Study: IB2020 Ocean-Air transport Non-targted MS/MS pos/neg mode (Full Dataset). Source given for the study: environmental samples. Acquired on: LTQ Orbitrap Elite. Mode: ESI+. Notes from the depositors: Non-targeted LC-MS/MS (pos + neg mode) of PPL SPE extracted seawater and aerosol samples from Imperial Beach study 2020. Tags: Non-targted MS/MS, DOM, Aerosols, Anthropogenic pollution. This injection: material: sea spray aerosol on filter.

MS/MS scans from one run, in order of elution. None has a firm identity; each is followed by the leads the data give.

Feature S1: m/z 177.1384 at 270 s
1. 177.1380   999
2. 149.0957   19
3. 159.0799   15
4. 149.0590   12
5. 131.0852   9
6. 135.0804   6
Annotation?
Ion formula probably C11H17N2+. This ion alone may not settle the call.

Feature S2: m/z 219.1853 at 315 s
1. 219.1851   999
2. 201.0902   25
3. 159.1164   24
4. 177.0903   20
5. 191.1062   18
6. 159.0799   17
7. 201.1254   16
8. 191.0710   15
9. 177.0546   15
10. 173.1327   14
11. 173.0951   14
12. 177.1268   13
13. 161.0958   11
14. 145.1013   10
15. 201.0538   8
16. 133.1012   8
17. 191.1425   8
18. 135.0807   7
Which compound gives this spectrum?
Low-mass fragments fit 159.1164 C12H15+, 133.1012 C10H13+. Formula: undetermined. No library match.

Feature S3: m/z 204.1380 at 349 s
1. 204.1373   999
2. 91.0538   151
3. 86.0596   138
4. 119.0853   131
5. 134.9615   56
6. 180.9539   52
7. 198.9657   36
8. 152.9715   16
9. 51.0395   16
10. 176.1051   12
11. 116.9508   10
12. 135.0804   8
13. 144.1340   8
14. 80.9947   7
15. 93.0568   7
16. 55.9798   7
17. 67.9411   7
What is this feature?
Ion formula probably C13H18NO+. The call may need more than this one scan. Confidence 0.84.
Annotated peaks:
- 86.0596 = C4H8NO+
- 91.0538 = C7H7+
- 119.0853 = C9H11+ (loss of C4H7NO)
- 135.0804 = C9H11O+ (loss of C4H7N)
- 204.1373 = C13H18NO+ precursor

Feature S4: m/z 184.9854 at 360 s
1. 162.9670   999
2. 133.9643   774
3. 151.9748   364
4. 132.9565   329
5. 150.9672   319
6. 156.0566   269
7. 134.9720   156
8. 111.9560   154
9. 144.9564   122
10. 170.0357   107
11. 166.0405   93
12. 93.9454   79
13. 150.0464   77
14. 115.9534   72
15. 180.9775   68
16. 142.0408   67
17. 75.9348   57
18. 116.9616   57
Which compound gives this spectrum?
Reads as inorganic or metal-containing ion. Confidence 0.80.

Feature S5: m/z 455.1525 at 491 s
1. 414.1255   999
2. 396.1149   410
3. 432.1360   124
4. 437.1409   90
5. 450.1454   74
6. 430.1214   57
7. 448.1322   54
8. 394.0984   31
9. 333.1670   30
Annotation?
Candidate ion formulas, none certain: C20H24N4NaO7+, score 0.15. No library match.

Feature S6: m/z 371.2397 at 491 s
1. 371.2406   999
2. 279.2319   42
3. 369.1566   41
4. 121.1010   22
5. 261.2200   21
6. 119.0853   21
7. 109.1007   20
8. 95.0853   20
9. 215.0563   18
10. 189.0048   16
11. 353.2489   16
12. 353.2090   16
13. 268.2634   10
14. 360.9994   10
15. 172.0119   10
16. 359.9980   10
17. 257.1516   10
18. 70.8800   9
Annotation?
Ion formula probably C18H36NaO6+.
